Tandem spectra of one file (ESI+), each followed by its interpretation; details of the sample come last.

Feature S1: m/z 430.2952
x=95.049 h=0.206 annotation=C6H7O+; x=96.081 h=0.741 annotation=C6H10N+; x=109.065 h=0.247 annotation=C7H9O+; x=112.076 h=0.597 annotation=C6H10NO+; x=147.044 h=0.178 annotation=C9H7O2+; x=263.165 h=0.255 annotation=C16H23O3+; x=303.123 h=0.205; x=335.149 h=0.220; x=349.202 h=0.750; x=363.142 h=0.177; x=381.153 h=0.296; x=394.275 h=0.174 annotation=C26H36NO2+ loss of 2 H2O; x=395.210 h=0.559; x=430.295 h=1.000 annotation=precursor
Composition C26H40NO4+; not identified further. This scan alone may not settle the call. (p = 0.96). Eluted at 7.7 min.

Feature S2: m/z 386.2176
x=206.154 h=0.508 annotation=C13H20NO+; x=224.165 h=1.000 annotation=C13H22NO2+; x=231.102 h=0.154; x=259.133 h=0.140 annotation=C16H19O3+; x=277.107 h=0.144; x=291.123 h=0.139 annotation=C16H19O5+ loss of C3H13NO2; x=291.159 h=0.128 annotation=C17H23O4+ loss of C2H9NO3; x=294.170 h=0.142 annotation=C16H24NO4+ loss of C3H8O3; x=309.133 h=0.161 annotation=C16H21O6+ loss of C3H11NO; x=319.154 h=0.231 annotation=C18H23O5+ loss of CH9NO2; x=337.128 h=0.193; x=337.165 h=0.158 annotation=C18H25O6+ loss of CH7NO; x=351.181 h=0.147 annotation=C19H27O6+ loss of H2O + NH3; x=368.260 h=0.126
Ion C19H32NO7+, likely [M+H]+ of C19H31NO7; structure open. (p = 0.87). Eluted at 7.7 min.

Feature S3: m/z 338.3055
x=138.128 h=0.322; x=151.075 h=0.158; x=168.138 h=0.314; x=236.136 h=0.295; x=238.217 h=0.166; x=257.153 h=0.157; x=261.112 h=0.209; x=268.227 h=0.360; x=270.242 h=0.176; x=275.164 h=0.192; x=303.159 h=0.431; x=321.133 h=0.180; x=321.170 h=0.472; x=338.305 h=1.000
Composition C21H40NO2+; not identified further. This scan alone may not settle the call. Eluted at 7.7 min.

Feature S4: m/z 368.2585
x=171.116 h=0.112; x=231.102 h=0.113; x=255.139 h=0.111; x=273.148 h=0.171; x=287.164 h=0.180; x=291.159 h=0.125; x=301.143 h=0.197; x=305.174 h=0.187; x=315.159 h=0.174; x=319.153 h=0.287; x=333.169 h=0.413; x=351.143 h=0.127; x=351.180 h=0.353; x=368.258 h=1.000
Unknown. Eluted at 7.7 min.

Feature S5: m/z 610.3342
x=81.070 h=0.252 annotation=C6H9+; x=83.086 h=0.076 annotation=C6H11+; x=85.065 h=0.113 annotation=C5H9O+; x=87.044 h=0.050 annotation=C4H7O2+; x=99.081 h=1.000 annotation=C6H11O+; x=117.091 h=0.051 annotation=C6H13O2+; x=132.045 h=0.098 annotation=C8H6NO+; x=143.107 h=0.085 annotation=C8H15O2+; x=157.123 h=0.382 annotation=C9H17O2+; x=175.133 h=0.129 annotation=C9H19O3+; x=233.175 h=0.156 annotation=C12H25O4+; x=251.186 h=0.742 annotation=C12H27O5+; x=401.173 h=0.082; x=517.255 h=0.239 annotation=C27H37N2O8+ loss of C3H11NO2
Ion C30H48N3O10+, likely [M+NH4]+ of C30H44N2O10; structure open. (p = 0.81). Eluted at 7.7 min.

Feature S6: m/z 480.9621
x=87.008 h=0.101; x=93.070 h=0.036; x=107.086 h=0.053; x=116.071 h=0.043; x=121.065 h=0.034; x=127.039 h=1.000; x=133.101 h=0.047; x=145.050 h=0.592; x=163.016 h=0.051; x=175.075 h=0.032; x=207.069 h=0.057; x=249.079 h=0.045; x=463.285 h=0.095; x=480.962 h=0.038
Low-mass fragments fit 145.050 C6H9O4+, 127.039 C6H7O3+, 107.086 C8H11+, 87.008 C3H3O3+. Eluted at 7.8 min.

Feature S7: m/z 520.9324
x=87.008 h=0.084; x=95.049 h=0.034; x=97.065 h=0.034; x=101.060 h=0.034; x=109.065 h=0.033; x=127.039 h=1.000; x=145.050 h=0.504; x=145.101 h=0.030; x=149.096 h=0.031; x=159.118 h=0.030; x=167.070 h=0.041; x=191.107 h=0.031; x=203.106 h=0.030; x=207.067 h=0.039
Low-mass fragments fit 145.050 C6H9O4+, 127.039 C6H7O3+, 87.008 C3H3O3+. Eluted at 7.8 min.

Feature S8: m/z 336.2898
x=84.081 h=0.094 annotation=C5H10N+; x=112.076 h=0.069 annotation=C6H10NO+; x=115.075 h=0.483 annotation=C6H11O2+; x=130.086 h=0.108 annotation=C6H12NO2+; x=132.102 h=0.387 annotation=C6H14NO2+; x=144.102 h=0.283 annotation=C7H14NO2+; x=166.159 h=0.109 annotation=C11H20N+; x=198.149 h=0.441 annotation=C11H20NO2+; x=200.165 h=0.286 annotation=C11H22NO2+; x=212.165 h=0.144 annotation=C12H22NO2+; x=266.212 h=0.384 annotation=C16H28NO2+ loss of C5H10; x=268.227 h=0.604 annotation=C16H30NO2+ loss of C5H8; x=319.154 h=0.066; x=336.290 h=1.000 annotation=precursor
Ion C21H38NO2+, likely [M+H]+ of C21H37NO2; structure open. (p = 0.71). Eluted at 7.8 min.

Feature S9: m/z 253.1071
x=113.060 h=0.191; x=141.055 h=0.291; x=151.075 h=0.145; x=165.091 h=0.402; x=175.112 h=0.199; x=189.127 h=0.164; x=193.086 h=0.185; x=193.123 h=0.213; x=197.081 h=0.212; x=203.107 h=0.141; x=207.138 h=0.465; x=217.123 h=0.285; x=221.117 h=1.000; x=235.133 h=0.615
Composition C13H17O5+; not identified further. This scan alone may not settle the call. Eluted at 7.8 min.

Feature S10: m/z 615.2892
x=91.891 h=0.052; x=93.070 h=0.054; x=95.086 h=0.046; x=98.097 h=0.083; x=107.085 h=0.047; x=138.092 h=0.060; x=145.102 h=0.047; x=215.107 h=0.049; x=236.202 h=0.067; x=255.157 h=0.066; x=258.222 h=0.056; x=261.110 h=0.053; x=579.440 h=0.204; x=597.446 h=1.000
Tentative composition C30H44N2NaO10+. Another ion of the same compound would help confirm this. Eluted at 7.8 min.

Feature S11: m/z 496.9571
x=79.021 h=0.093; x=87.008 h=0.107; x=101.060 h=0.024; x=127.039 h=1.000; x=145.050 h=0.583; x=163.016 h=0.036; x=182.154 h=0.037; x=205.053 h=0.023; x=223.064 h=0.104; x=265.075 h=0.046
Low-mass fragments fit 145.050 C6H9O4+, 127.039 C6H7O3+, 87.008 C3H3O3+. Eluted at 7.9 min.

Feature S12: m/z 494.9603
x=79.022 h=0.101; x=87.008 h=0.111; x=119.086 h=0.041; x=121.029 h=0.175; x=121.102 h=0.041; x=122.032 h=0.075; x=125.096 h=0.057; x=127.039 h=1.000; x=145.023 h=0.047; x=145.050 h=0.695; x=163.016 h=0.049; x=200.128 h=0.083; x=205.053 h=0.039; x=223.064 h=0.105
Low-mass fragments fit 145.050 C6H9O4+, 127.039 C6H7O3+, 125.096 C8H13O+, 87.008 C3H3O3+. Eluted at 7.9 min.

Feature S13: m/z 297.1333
x=101.060 h=0.540 annotation=C5H9O2+; x=129.055 h=0.582 annotation=C6H9O3+; x=135.044 h=0.040; x=163.075 h=0.126 annotation=C10H11O2+; x=177.091 h=0.100 annotation=C11H13O2+; x=191.070 h=0.088 annotation=C11H11O3+; x=195.065 h=0.065 annotation=C10H11O4+; x=205.086 h=0.078 annotation=C12H13O3+ loss of C3H8O3; x=213.076 h=0.139 annotation=C10H13O5+ loss of C5H8O; x=219.138 h=0.024; x=223.096 h=0.098 annotation=C12H15O4+ loss of C3H6O2; x=233.081 h=0.030; x=237.112 h=1.000 annotation=C13H17O4+ loss of C2H4O2; x=265.107 h=0.916 annotation=C14H17O5+ loss of CH4O
Ion C15H21O6+, likely [M+H]+ of C15H20O6; structure open. (p = 0.84). Eluted at 7.9 min.

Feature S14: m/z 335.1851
x=95.086 h=0.158 annotation=C7H11+; x=119.085 h=0.136 annotation=C9H11+; x=145.101 h=0.150 annotation=C11H13+; x=159.117 h=0.153 annotation=C12H15+; x=205.121 h=0.179; x=215.107 h=0.201 annotation=C14H15O2+; x=217.123 h=0.149 annotation=C14H17O2+; x=233.118 h=0.289 annotation=C14H17O3+; x=243.138 h=0.221 annotation=C16H19O2+ loss of C3H8O3; x=257.152 h=0.161; x=303.159 h=0.180 annotation=C18H23O4+ loss of CH4O; x=317.175 h=0.227 annotation=C19H25O4+ loss of H2O; x=317.211 h=0.321; x=335.184 h=1.000 annotation=precursor
Tentative composition C19H27O5+. (p = 0.81). Eluted at 7.9 min.

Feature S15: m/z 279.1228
x=105.070 h=0.128 annotation=C8H9+; x=117.070 h=0.169 annotation=C9H9+; x=131.086 h=0.197 annotation=C10H11+; x=133.065 h=0.298 annotation=C9H9O+; x=145.065 h=0.556 annotation=C10H9O+; x=149.023 h=0.148 annotation=C8H5O3+; x=159.081 h=1.000 annotation=C11H11O+; x=169.065 h=0.193 annotation=C12H9O+; x=173.060 h=0.204 annotation=C11H9O2+; x=187.075 h=0.848 annotation=C12H11O2+ loss of C3H8O3; x=205.086 h=0.460 annotation=C12H13O3+ loss of C3H6O2; x=215.070 h=0.459 annotation=C13H11O3+ loss of C2H8O2; x=219.102 h=0.453 annotation=C13H15O3+ loss of C2H4O2; x=247.097 h=0.301 annotation=C14H15O4+ loss of CH4O
Tentative composition C15H19O5+. The call may need more than this one scan. (p = 0.62). Eluted at 7.9 min.

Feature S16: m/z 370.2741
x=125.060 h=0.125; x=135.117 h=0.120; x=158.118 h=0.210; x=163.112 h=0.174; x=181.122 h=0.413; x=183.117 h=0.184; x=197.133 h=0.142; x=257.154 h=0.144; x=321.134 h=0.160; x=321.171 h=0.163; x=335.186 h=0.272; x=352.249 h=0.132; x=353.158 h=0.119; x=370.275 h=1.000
Low-mass fragments fit 163.112 C11H15O+, 158.118 C8H16NO2+, 135.117 C10H15+, 125.060 C7H9O2+. Eluted at 8.0 min.

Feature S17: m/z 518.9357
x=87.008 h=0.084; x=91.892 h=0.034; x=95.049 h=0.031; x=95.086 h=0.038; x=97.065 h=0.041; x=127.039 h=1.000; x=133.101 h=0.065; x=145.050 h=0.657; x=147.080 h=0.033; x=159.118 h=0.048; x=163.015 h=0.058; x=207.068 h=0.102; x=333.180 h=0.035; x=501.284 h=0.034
Low-mass fragments fit 145.050 C6H9O4+, 133.101 C10H13+, 127.039 C6H7O3+, 87.008 C3H3O3+. Eluted at 8.0 min.

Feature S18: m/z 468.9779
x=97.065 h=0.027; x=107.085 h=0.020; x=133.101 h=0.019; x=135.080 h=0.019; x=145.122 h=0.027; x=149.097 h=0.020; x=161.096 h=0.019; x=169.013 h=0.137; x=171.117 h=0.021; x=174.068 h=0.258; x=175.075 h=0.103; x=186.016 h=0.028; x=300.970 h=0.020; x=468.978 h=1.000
Low-mass fragments fit 171.117 C13H15+, 149.097 C10H13O+, 145.122 C8H17O2+, 135.080 C9H11O+, 133.101 C10H13+, 107.085 C8H11+, 97.065 C6H9O+. Eluted at 8.0 min.

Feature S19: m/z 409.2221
x=115.075 h=0.348 annotation=C6H11O2+; x=143.070 h=0.344 annotation=C7H11O3+; x=149.060 h=0.465 annotation=C9H9O2+; x=161.097 h=0.296 annotation=C11H13O+; x=173.096 h=0.346 annotation=C12H13O+; x=191.070 h=0.522 annotation=C11H11O3+; x=215.107 h=0.214 annotation=C14H15O2+; x=281.154 h=0.334 annotation=C19H21O2+; x=285.148 h=0.599; x=299.164 h=0.606 annotation=C19H23O3+; x=309.149 h=0.296 annotation=C20H21O3+; x=327.159 h=1.000 annotation=C20H23O4+ loss of C2H10O3; x=359.186 h=0.796 annotation=C21H27O5+ loss of CH6O2; x=371.278 h=0.627
Ion C22H33O7+, likely [M+H]+ of C22H32O7; structure open. (p = 0.88). Eluted at 8.0 min.

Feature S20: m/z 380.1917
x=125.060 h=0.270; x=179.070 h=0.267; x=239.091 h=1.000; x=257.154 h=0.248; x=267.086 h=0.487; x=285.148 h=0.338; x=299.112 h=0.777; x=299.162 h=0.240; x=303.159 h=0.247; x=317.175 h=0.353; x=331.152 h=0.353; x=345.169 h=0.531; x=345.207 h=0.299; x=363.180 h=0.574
Tentative composition C16H30NO9+. Another ion of the same compound would help confirm this. Much of the strong signal is not assigned to this ion. Eluted at 8.1 min.

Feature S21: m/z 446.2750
x=83.049 h=0.021; x=153.055 h=0.036; x=181.050 h=0.105 annotation=C9H9O4+; x=191.107 h=0.053 annotation=C12H15O2+; x=209.117 h=0.413 annotation=C12H17O3+; x=219.102 h=0.044 annotation=C13H15O3+; x=237.112 h=1.000 annotation=C13H17O4+; x=265.180 h=0.037; x=293.175 h=0.437; x=355.175 h=0.083; x=411.238 h=0.602 annotation=C22H35O7+ loss of H2O + NH3; x=429.249 h=0.045 annotation=C22H37O8+ loss of NH3
Ion C22H40NO8+, likely [M+NH4]+ of C22H36O8; structure open. (p = 0.81). Eluted at 8.1 min.

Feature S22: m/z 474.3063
x=83.049 h=0.023; x=153.055 h=0.030; x=181.050 h=0.082 annotation=C9H9O4+; x=191.106 h=0.048 annotation=C12H15O2+; x=209.117 h=0.325 annotation=C12H17O3+; x=219.102 h=0.036; x=237.112 h=1.000 annotation=C13H17O4+; x=265.180 h=0.037; x=293.175 h=0.578; x=355.176 h=0.091; x=411.238 h=0.890 annotation=C22H35O7+ loss of C2H9NO; x=429.250 h=0.075 annotation=C22H37O8+ loss of C2H7N
Tentative composition C24H44NO8+. The call may need more than this one scan. (p = 0.70). Eluted at 8.1 min.

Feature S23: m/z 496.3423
x=95.049 h=0.095 annotation=C6H7O+; x=99.044 h=0.087 annotation=C5H7O2+; x=107.085 h=0.085 annotation=C8H11+; x=109.065 h=0.098 annotation=C7H9O+; x=119.086 h=0.087 annotation=C9H11+; x=133.101 h=0.102 annotation=C10H13+; x=135.080 h=0.086 annotation=C9H11O+; x=215.107 h=0.092 annotation=C14H15O2+; x=383.187 h=0.102; x=429.194 h=0.088; x=447.203 h=0.145; x=461.219 h=0.111; x=478.333 h=0.100 annotation=C31H44NO3+ loss of H2O; x=496.344 h=1.000 annotation=precursor
Composition C31H46NO4+; not identified further. This scan alone may not settle the call. (p = 0.96). Eluted at 8.1 min.

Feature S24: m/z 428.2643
x=115.075 h=0.397 annotation=C6H11O2+; x=143.070 h=0.971 annotation=C7H11O3+; x=163.112 h=0.309 annotation=C11H15O+; x=195.101 h=0.222 annotation=C11H15O3+; x=223.097 h=1.000 annotation=C12H15O4+; x=245.118 h=0.556; x=273.112 h=0.314; x=277.144 h=0.805; x=305.139 h=0.445; x=311.164 h=0.181 annotation=C20H23O3+; x=329.175 h=0.201 annotation=C20H25O4+ loss of C2H13NO3; x=343.191 h=0.240 annotation=C21H27O4+ loss of CH11NO3; x=361.203 h=0.225; x=393.231 h=0.400
Ion C22H38NO7+, likely [M+NH4]+ of C22H34O7; structure open. (p = 0.71). Eluted at 8.2 min.

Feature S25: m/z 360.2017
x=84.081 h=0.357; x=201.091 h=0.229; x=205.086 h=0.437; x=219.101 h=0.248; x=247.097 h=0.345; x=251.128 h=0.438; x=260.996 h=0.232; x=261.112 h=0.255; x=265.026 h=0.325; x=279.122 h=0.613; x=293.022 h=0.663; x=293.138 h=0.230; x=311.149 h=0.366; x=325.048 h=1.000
Composition C17H30NO7+; not identified further. This scan alone may not settle the call. Eluted at 8.2 min.

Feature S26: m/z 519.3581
x=79.055 h=0.023; x=93.070 h=0.032; x=121.101 h=0.025; x=127.039 h=0.025; x=133.101 h=0.023; x=145.102 h=0.035; x=171.114 h=0.029; x=214.159 h=0.192 annotation=C15H20N+; x=229.183 h=0.133 annotation=C16H23N+•; x=256.207 h=0.084 annotation=C18H26N+; x=324.270 h=0.065 annotation=C23H34N+; x=372.142 h=0.024; x=475.369 h=1.000 annotation=C32H47N2O+ loss of CO2; x=519.359 h=0.631 annotation=precursor
Ion C33H47N2O3+, likely [M+H]+ of C33H46N2O3; structure open. (p = 0.70). Eluted at 8.2 min.

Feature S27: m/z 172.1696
x=116.107 h=0.167 annotation=C6H14NO+ loss of C4H8; x=130.159 h=0.175 annotation=C8H20N+ loss of C2H2O; x=172.170 h=1.000 annotation=precursor
Ion C10H22NO+, likely [M+H]+ of C10H21NO; structure open. (p = 0.99). Eluted at 8.3 min.
Structure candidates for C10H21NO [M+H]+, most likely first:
N,N-Dibutylacetamide, CCCCN(CCCC)C(C)=O: 0.39
none of these: 0.61

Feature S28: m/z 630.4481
x=93.070 h=0.050 annotation=C7H9+; x=95.086 h=0.048 annotation=C7H11+; x=98.097 h=0.097 annotation=C6H12N+; x=124.112 h=0.053 annotation=C8H14N+; x=131.086 h=0.056 annotation=C10H11+; x=149.096 h=0.044 annotation=C10H13O+; x=168.138 h=0.050 annotation=C10H18NO+; x=258.186 h=0.059 annotation=C17H24NO+; x=276.194 h=0.046; x=433.773 h=0.043; x=594.427 h=0.098 annotation=C36H56N3O4+ loss of 2 H2O; x=612.438 h=0.184 annotation=C36H58N3O5+ loss of H2O; x=626.756 h=0.044; x=630.449 h=1.000 annotation=precursor
Tentative composition C36H60N3O6+. This scan alone may not settle the call. (p = 0.76). Eluted at 8.3 min.

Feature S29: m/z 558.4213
x=97.065 h=0.031; x=99.081 h=0.047 annotation=C6H11O+; x=101.096 h=0.031; x=107.086 h=0.027; x=113.060 h=0.034; x=115.075 h=0.140 annotation=C6H11O2+; x=117.091 h=1.000 annotation=C6H13O2+; x=119.086 h=0.034; x=169.086 h=0.027; x=175.133 h=0.410 annotation=C9H19O3+; x=215.107 h=0.027; x=233.175 h=0.134 annotation=C12H25O4+; x=291.216 h=0.038; x=315.320 h=0.037
Tentatively PPG (9), CC(O)COC(C)COC(C)COC(C)COC(C)COC(C)COC(C)COC(C)COC(C)CO (C27H56O10, [M+NH4]+). (p = 0.65). Eluted at 8.3 min.
Structure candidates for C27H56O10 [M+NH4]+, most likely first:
PPG (9), CC(O)COC(C)COC(C)COC(C)COC(C)COC(C)COC(C)COC(C)COC(C)CO: 0.65
none of these: 0.35

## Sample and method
Source given for the study: Ocean Environmental Samples
Mass spectrometer: Q Exactive
Study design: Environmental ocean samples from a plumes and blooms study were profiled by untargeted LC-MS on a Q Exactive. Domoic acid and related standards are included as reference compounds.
Method: Q Exactive LC-MS
Study: 220420 PlumesBlooms EnvMetabOrbi
Repository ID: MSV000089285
